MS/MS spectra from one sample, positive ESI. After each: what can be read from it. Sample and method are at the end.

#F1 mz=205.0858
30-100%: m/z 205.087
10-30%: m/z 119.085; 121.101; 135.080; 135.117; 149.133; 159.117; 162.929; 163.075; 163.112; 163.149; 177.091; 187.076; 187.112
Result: Best ion formula, uncertain: C12H13O3+. Retention 2577 s.

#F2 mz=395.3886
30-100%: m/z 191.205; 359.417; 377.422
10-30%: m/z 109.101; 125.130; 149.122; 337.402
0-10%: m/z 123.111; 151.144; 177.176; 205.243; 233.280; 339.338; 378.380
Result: The ion is C26H51O2+. This scan alone may not settle the call. Some main peaks are unassigned, so the spectrum may be mixed. Retention 2592 s.

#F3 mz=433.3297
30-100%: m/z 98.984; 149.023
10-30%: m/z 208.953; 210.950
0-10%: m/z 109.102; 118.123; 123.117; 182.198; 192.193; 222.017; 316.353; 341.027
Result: Low-mass fragments fit 123.117 C9H15+, 109.102 C8H13+. Candidate ion formulas, none certain: C25H46NaO4+ 0.12. Retention 2609 s.

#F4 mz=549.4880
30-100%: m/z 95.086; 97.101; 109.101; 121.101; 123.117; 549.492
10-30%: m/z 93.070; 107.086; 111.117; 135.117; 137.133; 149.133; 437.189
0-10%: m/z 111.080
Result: Ion C35H65O4+, likely [M+H-H2O]+ of C35H66O5; structure open. Class: Glycerolipids. Estimated probability 0.90. Retention 2573 s.
Fragment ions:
93.070 = C7H9+
95.086 = C7H11+
97.101 = C7H13+
107.086 = C8H11+
109.101 = C8H13+
111.080 = C7H11O+
111.117 = C8H15+
121.101 = C9H13+
123.117 = C9H15+
135.117 = C10H15+
137.133 = C10H17+
149.133 = C11H17+
549.492 = C35H65O4+ (precursor)

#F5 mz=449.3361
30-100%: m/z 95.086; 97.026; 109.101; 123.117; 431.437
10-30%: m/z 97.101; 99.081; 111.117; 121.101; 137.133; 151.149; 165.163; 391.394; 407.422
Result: Low-mass fragments fit 151.149 C11H19+, 137.133 C10H17+, 123.117 C9H15+, 121.101 C9H13+, 111.117 C8H15+, 109.101 C8H13+, 97.101 C7H13+, 95.086 C7H11+. Retention 2594 s.

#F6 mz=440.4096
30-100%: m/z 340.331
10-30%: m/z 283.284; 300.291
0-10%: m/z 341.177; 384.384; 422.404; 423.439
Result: The ion is C27H54NO3+. This scan alone may not settle the call. Retention 2619 s.

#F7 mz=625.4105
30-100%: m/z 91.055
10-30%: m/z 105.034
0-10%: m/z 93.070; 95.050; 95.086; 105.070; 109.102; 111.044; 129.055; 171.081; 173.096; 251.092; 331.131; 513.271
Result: Low-mass fragments fit 91.055 C7H7+. Candidate ion formulas, none certain: C38H57O7+ 0.11. Retention 2623 s.

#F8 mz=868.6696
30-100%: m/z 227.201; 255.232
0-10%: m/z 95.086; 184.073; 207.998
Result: Ion C46H94NO13+, likely [M+NH4]+ of C46H90O13; structure open. This scan alone may not settle the call. Estimated probability 0.80. Retention 2581 s.
Fragment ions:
227.201 = C14H27O2+
255.232 = C16H31O2+
Candidates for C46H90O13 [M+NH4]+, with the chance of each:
CCCCCCCCCCCCCC(=O)OCCOCCOCCOCCOCCOCCOCCOCCOCCOCCOC(=O)CCCCCCCCCCC (in silico) 0.16
something else 0.84

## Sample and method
Organism or sample type: Homo sapiens
Acquired on: LTQ Orbitrap Velos
Run details: method: lipidomics LC-MS/MS, HSST3 column, positive mode; treatment: mock infection (control); material: primary lung fibroblasts; time: 24 h
Project: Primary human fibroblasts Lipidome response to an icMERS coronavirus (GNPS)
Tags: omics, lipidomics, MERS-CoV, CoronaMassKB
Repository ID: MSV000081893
